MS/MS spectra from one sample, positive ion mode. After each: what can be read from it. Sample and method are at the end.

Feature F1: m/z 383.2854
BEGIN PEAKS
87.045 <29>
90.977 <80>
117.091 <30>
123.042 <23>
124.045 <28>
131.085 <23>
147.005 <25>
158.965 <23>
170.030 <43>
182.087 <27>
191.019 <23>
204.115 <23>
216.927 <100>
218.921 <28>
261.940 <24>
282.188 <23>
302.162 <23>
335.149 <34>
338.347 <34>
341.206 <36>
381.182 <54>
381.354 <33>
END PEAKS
Fragments with one fitting formula: 131.085 C10H11+, 87.045 C4H7O2+. Formula: undetermined. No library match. RT = 9.5 min

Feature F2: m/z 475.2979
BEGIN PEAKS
132.986 <8>
165.117 <11>
251.049 <63>
252.050 <15>
307.069 <13>
307.110 <48> <C16H20O4P+>
308.111 <16>
309.121 <8>
317.193 <8>
320.231 <9>
337.087 <10>
349.277 <9>
363.174 <93> <C20H28O4P+>
364.179 <28>
401.091 <10>
406.831 <9>
419.236 <100> <C24H36O4P+>
420.233 <19>
421.243 <9>
427.274 <9>
432.222 <8>
475.296 <67> <C28H44O4P+ (precursor)>
END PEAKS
Likely formula C28H43O4P ([M+H]+, ion C28H44O4P+). Class: Organic phosphoric acids and derivatives. RT = 6.8 min.
Chance of each structure for C28H43O4P [M+H]+: 30% bis(2,4-ditert-butylphenyl) hydrogen phosphate, CC(C)(C)c1ccc(OP(=O)(O)Oc2ccc(C(C)(C)C)cc2C(C)(C)C)c(C(C)(C)C)c1; 7% bis(2,6-ditert-butylphenyl) hydrogen phosphate, CC(C)(C)c1cccc(C(C)(C)C)c1OP(=O)(O)Oc1c(C(C)(C)C)cccc1C(C)(C)C; 4% CC(C)(C)CC(C)(C)c1ccc(OP(=O)(O)Oc2ccc(C(C)(C)CC(C)(C)C)cc2)cc1; 3% bis(3,5-ditert-butylphenyl) hydrogen phosphate, CC(C)(C)c1cc(OP(=O)(O)Oc2cc(C(C)(C)C)cc(C(C)(C)C)c2)cc(C(C)(C)C)c1; 56% something else

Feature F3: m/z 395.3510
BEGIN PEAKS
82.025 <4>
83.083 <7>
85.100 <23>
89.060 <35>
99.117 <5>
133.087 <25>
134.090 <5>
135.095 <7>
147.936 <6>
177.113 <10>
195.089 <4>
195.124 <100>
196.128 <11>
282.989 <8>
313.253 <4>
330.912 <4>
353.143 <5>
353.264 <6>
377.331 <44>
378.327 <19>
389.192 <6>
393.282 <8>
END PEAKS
Fragments with one fitting formula: 99.117 C7H15+, 89.060 C4H9O2+, 85.100 C6H13+. Often a marker: 89.060 (polyethylene glycol unit); isomers are possible. Formula: undetermined. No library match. RT = 6.7 min

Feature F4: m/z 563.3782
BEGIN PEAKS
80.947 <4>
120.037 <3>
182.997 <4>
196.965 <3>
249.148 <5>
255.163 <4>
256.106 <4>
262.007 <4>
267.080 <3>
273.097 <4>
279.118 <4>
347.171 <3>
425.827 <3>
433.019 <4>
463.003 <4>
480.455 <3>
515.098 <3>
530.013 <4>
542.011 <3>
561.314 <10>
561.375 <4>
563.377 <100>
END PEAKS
Ion formula C27H56NaO10+; adduct and structure open. This ion alone may not settle the call. RT = 4.5 min

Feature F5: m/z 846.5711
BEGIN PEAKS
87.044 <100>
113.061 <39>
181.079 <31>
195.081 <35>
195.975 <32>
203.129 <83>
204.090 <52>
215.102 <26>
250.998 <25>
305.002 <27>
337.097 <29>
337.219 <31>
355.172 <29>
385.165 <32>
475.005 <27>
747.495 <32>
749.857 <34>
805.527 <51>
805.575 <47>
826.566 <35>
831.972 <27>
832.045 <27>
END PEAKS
Neutral losses: HF to 826.566. Fragments with one fitting formula: 113.061 C6H9O2+, 87.044 C4H7O2+. Formula: undetermined. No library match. RT = 6.8 min

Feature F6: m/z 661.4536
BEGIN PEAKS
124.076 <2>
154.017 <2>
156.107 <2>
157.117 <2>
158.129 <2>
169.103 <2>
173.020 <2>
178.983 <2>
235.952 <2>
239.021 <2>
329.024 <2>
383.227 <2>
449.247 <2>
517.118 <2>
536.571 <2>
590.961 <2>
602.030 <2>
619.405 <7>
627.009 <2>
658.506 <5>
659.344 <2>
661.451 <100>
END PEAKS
Neutral losses: C3H6 to 619.405. Fragments with one fitting formula: 124.076 C7H10NO+. Formula: undetermined. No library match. RT = 6.1 min

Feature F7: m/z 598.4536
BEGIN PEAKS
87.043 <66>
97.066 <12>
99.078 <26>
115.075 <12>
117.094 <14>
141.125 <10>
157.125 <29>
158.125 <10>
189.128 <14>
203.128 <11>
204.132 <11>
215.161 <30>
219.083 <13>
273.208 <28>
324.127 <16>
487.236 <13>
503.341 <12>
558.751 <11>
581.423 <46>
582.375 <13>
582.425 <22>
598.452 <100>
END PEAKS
Ion formula probably C30H64NO10+. This spectrum alone may not be enough to confirm it. RT = 5.8 min

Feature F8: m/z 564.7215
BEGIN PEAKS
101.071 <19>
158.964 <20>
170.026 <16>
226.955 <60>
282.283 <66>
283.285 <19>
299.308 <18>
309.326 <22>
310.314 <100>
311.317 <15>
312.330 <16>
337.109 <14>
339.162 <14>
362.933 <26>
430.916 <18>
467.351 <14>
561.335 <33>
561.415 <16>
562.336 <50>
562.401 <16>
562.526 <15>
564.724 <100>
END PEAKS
Fragments with one fitting formula: 101.071 C4H9N2O+. Formula: undetermined. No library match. RT = 9.3 min

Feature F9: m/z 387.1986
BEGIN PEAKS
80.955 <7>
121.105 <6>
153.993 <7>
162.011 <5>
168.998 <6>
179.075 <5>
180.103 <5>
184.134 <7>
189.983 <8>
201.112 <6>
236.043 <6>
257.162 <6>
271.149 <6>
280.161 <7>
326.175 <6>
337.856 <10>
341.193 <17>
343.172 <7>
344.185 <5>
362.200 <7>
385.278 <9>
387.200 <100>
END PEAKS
Neutral losses: CH2O2 to 341.193. Formula: undetermined. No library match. RT = 4.5 min

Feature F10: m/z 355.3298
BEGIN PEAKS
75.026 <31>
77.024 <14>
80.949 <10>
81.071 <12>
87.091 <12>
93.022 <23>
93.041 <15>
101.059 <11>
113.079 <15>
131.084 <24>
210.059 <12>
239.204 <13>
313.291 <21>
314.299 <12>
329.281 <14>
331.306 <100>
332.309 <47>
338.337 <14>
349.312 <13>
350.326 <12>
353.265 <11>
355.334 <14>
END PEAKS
Fragments with one fitting formula: 87.091 C4H11N2+, 77.024 C2H5O3+. Formula: undetermined. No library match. RT = 7.6 min

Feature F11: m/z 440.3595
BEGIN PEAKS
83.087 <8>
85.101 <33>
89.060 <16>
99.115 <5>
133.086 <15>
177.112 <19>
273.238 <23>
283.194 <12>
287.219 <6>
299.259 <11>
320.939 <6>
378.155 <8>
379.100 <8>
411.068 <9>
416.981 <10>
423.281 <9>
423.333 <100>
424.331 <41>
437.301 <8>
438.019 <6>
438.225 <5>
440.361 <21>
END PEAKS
Neutral losses: NH3 to 423.333. Fragments with one fitting formula: 89.060 C4H9O2+, 85.101 C6H13+. Often a marker: 89.060 (polyethylene glycol unit); isomers are possible. Formula: undetermined. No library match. RT = 5.6 min

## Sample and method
Instrument: impact
Run details: method: C18 reverse phase, ESI positive, Maxis Impact HD; run type: blank
Dataset: Malawi Legume Study
